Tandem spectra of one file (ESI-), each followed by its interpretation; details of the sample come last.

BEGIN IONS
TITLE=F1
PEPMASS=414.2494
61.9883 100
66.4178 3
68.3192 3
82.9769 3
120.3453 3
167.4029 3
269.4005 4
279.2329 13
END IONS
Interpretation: Tentative composition C21H36NO7-. CE 27.5.
Annotated peaks: 279.2329: C18H31O2- (loss of C3H5NO5)

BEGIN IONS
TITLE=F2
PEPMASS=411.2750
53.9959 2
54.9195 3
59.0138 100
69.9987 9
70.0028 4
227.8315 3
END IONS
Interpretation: Ion C23H39O6-, likely [M-H]- of C23H40O6; structure open. CE 27.5.
Annotated peaks: 59.0138: C2H3O2-

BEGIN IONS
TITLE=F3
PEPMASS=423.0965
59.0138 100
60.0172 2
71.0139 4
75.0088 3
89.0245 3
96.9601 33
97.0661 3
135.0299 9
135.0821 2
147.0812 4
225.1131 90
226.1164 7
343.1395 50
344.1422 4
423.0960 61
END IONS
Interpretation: Mass differences fit SO3 to 343.1395. Candidate ion formulas, none certain: C16H23O11S- 0.75. The first would be C16H24O11S as [M-H]-. If C16H23O11S-: fragments: 343.1395 C16H23O8-, 225.1131 C12H17O4-, 147.0812 C10H11O-, 135.0299 C4H7O5-, 96.9601 HO4S-, 59.0138 C2H3O2-. CE 27.5.

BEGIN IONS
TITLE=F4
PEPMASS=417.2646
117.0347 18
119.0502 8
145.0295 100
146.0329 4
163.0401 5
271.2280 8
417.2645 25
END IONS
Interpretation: Likely O=C(O)CCCCCCCCCCCCCCCOC(=O)C=Cc1ccc(O)cc1 or a close isomer (C25H38O5, [M-H]-). CE 27.5.
Possible structures for C25H38O5 [M-H]- (probability): O=C(O)CCCCCCCCCCCCCCCOC(=O)C=Cc1ccc(O)cc1 (0.75) | none of these (0.25)
Annotated peaks: 117.0347: C8H5O- | 119.0502: C8H7O- | 145.0295: C9H5O2- | 163.0401: C9H7O3- | 271.2280: C16H31O3- (loss of C9H6O2) | 417.2645: C25H37O5- (precursor)

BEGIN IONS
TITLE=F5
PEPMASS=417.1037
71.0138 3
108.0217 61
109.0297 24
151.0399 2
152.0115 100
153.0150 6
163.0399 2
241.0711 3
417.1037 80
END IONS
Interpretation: Tentatively O=C(O)c1cc(OC2OCC(O)C(O)C2OC2OCC(O)(CO)C2O)ccc1O or a related isomer (C17H22O12, [M-H]-). Likely class: Organooxygen compounds. CE 27.5.
Possible structures for C17H22O12 [M-H]- (probability): O=C(O)c1cc(OC2OCC(O)C(O)C2OC2OCC(O)(CO)C2O)ccc1O (0.30) | none of these (0.70)
Annotated peaks: 108.0217: C6H4O2-• | 109.0297: C6H5O2- | 152.0115: C7H4O4-• | 417.1037: C17H21O12- (precursor)

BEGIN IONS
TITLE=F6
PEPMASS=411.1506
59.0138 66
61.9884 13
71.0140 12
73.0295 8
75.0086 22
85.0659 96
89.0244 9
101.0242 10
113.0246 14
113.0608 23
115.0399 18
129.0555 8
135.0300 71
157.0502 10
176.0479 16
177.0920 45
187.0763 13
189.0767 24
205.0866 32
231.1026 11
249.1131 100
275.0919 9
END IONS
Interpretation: Tentative composition C16H27O12-. CE 27.5.
Annotated peaks: 59.0138: C2H3O2- | 71.0140: C3H3O2- | 73.0295: C3H5O2- | 75.0086: C2H3O3- | 85.0659: C5H9O- | 89.0244: C3H5O3- | 101.0242: C4H5O3- | 113.0246: C5H5O3- | 113.0608: C6H9O2- | 115.0399: C5H7O3- | 129.0555: C6H9O3- | 135.0300: C4H7O5- | 157.0502: C7H9O4- | 176.0479: C10H8O3-• | 177.0920: C11H13O2- | 187.0763: C12H11O2- | 189.0767: C8H13O5- | 205.0866: C12H13O3- | 231.1026: C14H15O3- (loss of C2H12O9) | 249.1131: C14H17O4- (loss of C2H10O8)

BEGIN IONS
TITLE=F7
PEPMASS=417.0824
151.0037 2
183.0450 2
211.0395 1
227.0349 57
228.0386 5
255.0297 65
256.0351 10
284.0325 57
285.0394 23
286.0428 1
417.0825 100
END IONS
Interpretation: Likely Juglanin, O=c1c(OC2OC(CO)C(O)C2O)c(-c2ccc(O)cc2)oc2cc(O)cc(O)c12 or a close isomer (C20H18O10, [M-H]-). CE 27.5.
Possible structures for C20H18O10 [M-H]- (probability): Juglanin, O=c1c(OC2OC(CO)C(O)C2O)c(-c2ccc(O)cc2)oc2cc(O)cc(O)c12 (0.20) | Kaempferol-3-O-arabinoside, O=c1c(OC2OCC(O)C(O)C2O)c(-c2ccc(O)cc2)oc2cc(O)cc(O)c12 (0.14) | none of these (0.66)
Annotated peaks: 227.0349: C13H7O4- (loss of C7H10O6) | 284.0325: C15H8O6-• | 417.0825: C20H17O10- (precursor)

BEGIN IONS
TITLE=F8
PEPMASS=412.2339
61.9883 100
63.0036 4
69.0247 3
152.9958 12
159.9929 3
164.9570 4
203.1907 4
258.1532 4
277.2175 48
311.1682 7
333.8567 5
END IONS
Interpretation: Tentative composition C21H34NO7-. CE 27.5.
Annotated peaks: 277.2175: C18H29O2- (loss of C3H5NO5)

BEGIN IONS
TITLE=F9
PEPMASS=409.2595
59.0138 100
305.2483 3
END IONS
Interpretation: Tentative composition C23H37O6-. CE 27.5.
Annotated peaks: 59.0138: C2H3O2-

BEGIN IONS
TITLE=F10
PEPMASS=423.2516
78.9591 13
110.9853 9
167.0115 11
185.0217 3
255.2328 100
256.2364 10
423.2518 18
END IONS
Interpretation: Tentatively CCCCCCCCCCCCCCCC(=O)OCC(O)COP(=O)(O)OC or a related isomer (C20H41O7P, [M-H]-). Likely class: Glycerophospholipids. CE 27.5.
Possible structures for C20H41O7P [M-H]- (probability): CCCCCCCCCCCCCCCC(=O)OCC(O)COP(=O)(O)OC (0.56) | CCCCCCCCCCCCCCCC(=O)OC(CO)COP(=O)(O)OC (in silico) (0.04) | (2-methoxy-3-phosphonooxypropyl) hexadecanoate, CCCCCCCCCCCCCCCC(=O)OCC(COP(=O)(O)O)OC (0.04) | none of these (0.36)
Annotated peaks: 78.9591: O3P- | 110.9853: CH4O4P- | 167.0115: C4H8O5P- | 255.2328: C16H31O2- (loss of C4H9O5P) | 423.2518: C20H40O7P- (precursor)

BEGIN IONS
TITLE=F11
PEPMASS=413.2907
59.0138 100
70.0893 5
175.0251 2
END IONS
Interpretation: Ion C23H41O6-, likely [M-H]- of C23H42O6; structure open. CE 27.5.
Annotated peaks: 59.0138: C2H3O2-

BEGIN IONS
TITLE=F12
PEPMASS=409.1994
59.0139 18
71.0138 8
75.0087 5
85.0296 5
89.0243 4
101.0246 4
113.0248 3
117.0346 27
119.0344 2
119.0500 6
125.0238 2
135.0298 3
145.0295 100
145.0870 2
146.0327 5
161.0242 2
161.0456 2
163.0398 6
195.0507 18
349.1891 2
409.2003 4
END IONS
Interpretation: Low-mass fragments fit 85.0296 C4H5O2-, 71.0138 C3H3O2-, 59.0139 C2H3O2-. CE 27.5.

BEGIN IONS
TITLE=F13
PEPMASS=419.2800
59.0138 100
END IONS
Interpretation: Ion C25H39O5-, likely [M-H]- of C25H40O5; structure open. CE 27.5.
Possible structures for C25H40O5 [M-H]- (probability): UNII-HU5FN3P28K, CC(=O)OC1CCC2(C)C(CCC3C2CCC2(C)C3CCC2(O)C(C)OC(C)=O)C1 (0.14) | none of these (0.86)
Annotated peaks: 59.0138: C2H3O2-

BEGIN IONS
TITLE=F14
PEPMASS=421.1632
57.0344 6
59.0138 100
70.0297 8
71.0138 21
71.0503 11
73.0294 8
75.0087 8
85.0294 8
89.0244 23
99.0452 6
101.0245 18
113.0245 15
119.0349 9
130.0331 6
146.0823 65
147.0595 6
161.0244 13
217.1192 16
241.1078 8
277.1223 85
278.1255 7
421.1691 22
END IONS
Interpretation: Low-mass fragments fit 146.0823 C6H12NO3-, 113.0245 C5H5O3-, 101.0245 C4H5O3-, 99.0452 C5H7O2-, 89.0244 C3H5O3-, 85.0294 C4H5O2-, 75.0087 C2H3O3-, 73.0294 C3H5O2-, 71.0503 C4H7O-, 71.0138 C3H3O2-, 70.0297 C3H4NO-, 59.0138 C2H3O2-, 57.0344 C3H5O-. CE 27.5.

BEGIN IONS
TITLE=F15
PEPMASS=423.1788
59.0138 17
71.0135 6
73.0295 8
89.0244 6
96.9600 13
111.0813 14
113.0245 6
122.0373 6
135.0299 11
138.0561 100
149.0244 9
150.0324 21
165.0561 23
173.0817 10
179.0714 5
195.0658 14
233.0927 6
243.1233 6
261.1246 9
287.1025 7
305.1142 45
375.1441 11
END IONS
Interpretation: Low-mass fragments fit 138.0561 C7H8NO2-, 113.0245 C5H5O3-, 111.0813 C7H11O-, 89.0244 C3H5O3-, 73.0295 C3H5O2-, 71.0135 C3H3O2-, 59.0138 C2H3O2-. CE 27.5.

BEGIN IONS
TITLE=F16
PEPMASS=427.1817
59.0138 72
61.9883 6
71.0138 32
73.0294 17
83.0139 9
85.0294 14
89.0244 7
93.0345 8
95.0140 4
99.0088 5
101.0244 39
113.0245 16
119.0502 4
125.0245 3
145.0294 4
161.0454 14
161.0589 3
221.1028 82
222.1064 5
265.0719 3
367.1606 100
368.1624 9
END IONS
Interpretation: Ion C17H31O12-, likely [M+CH3COO]- of C15H28O10; structure open. Likely class: Organooxygen compounds. CE 27.5.
Possible structures for C15H28O10 [M+CH3COO]- (probability): CC(C)OC1OC(COC2OC(C)C(O)C(O)C2O)C(O)C(O)C1O (0.38) | CCCOC1OC(COC2OC(C)C(O)C(O)C2O)C(O)C(O)C1O (in silico) (0.06) | none of these (0.56)
Annotated peaks: 59.0138: C2H3O2- | 71.0138: C3H3O2- | 73.0294: C3H5O2- | 83.0139: C4H3O2- | 85.0294: C4H5O2- | 89.0244: C3H5O3- | 93.0345: C6H5O- | 99.0088: C4H3O3- | 101.0244: C4H5O3- | 113.0245: C5H5O3- | 161.0454: C6H9O5- | 221.1028: C9H17O6- | 367.1606: C15H27O10- (loss of C2H4O2)

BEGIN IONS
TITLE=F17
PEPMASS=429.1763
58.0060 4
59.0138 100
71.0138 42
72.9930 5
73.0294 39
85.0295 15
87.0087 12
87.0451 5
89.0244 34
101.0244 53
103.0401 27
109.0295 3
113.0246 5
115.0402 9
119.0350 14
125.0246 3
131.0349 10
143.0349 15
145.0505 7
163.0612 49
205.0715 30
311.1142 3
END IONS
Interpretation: Likely 2-Phenylethyl D-rutinoside, CC1OC(OCC2OC(OCCc3ccccc3)C(O)C(O)C2O)C(O)C(O)C1O or a close isomer (C20H30O10, [M-H]-). CE 27.5.
Possible structures for C20H30O10 [M-H]- (probability): 2-Phenylethyl D-rutinoside, CC1OC(OCC2OC(OCCc3ccccc3)C(O)C(O)C2O)C(O)C(O)C1O (0.36) | none of these (0.64)
Annotated peaks: 59.0138: C2H3O2- | 71.0138: C3H3O2- | 72.9930: C2HO3- | 73.0294: C3H5O2- | 85.0295: C4H5O2- | 87.0087: C3H3O3- | 87.0451: C4H7O2- | 89.0244: C3H5O3- | 101.0244: C4H5O3- | 103.0401: C4H7O3- | 113.0246: C5H5O3- | 115.0402: C5H7O3- | 119.0350: C4H7O4- | 131.0349: C5H7O4- | 143.0349: C6H7O4- | 145.0505: C6H9O4- | 163.0612: C6H11O5- | 205.0715: C8H13O6-

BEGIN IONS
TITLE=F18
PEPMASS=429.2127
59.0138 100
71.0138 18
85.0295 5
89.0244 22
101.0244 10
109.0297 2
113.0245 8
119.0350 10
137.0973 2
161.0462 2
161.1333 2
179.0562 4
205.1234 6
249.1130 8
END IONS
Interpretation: Ion C21H33O9-, likely [M-H]- of C21H34O9; structure open. CE 27.5.
Annotated peaks: 59.0138: C2H3O2- | 71.0138: C3H3O2- | 85.0295: C4H5O2- | 89.0244: C3H5O3- | 101.0244: C4H5O3- | 113.0245: C5H5O3- | 119.0350: C4H7O4- | 179.0562: C6H11O6- | 205.1234: C13H17O2- | 249.1130: C14H17O4- (loss of C7H16O5)

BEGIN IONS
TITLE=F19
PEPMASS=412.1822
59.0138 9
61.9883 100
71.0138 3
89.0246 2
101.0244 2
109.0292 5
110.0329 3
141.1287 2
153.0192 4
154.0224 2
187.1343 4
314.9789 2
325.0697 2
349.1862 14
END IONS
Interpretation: Candidate ion formulas, none certain: C16H30NO11- 0.87. If C16H30NO11-: peaks explained: 187.1343 C10H19O3-, 109.0292 C6H5O2-, 59.0138 C2H3O2-. CE 27.5.

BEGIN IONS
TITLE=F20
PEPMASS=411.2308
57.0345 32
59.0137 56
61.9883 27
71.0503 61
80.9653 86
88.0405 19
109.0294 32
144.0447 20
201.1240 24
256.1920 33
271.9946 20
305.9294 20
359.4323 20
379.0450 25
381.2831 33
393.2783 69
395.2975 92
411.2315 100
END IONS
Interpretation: Low-mass fragments fit 109.0294 C6H5O2-, 88.0405 C3H6NO2-, 71.0503 C4H7O-, 59.0137 C2H3O2-, 57.0345 C3H5O-. CE 27.5.

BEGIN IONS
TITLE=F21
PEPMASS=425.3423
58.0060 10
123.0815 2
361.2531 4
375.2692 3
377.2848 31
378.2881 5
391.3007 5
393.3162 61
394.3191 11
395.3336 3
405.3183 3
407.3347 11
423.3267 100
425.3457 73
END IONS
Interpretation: Ion C29H45O2-, likely [M-H]- of C29H46O2; structure open. CE 27.5.

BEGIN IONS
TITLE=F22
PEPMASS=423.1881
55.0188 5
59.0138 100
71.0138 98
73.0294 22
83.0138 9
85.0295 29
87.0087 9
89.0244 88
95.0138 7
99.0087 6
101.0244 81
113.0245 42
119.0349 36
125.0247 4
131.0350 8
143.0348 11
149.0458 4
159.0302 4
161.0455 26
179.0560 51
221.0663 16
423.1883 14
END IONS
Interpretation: Ion C18H31O11-, likely [M-H]- of C18H32O11; structure open. CE 27.5.
Annotated peaks: 55.0188: C3H3O- | 59.0138: C2H3O2- | 71.0138: C3H3O2- | 73.0294: C3H5O2- | 83.0138: C4H3O2- | 85.0295: C4H5O2- | 87.0087: C3H3O3- | 89.0244: C3H5O3- | 95.0138: C5H3O2- | 99.0087: C4H3O3- | 101.0244: C4H5O3- | 113.0245: C5H5O3- | 119.0349: C4H7O4- | 125.0247: C6H5O3- | 131.0350: C5H7O4- | 143.0348: C6H7O4- | 159.0302: C6H7O5- | 161.0455: C6H9O5- | 179.0560: C6H11O6- | 221.0663: C8H13O7- | 423.1883: C18H31O11- (precursor)

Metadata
Organism listed for the study: Rosa multiflora
Instrument: Q Exactive
Data set: Reference metabolome of Rosa multiflora, several tissues, redundant spectra removed
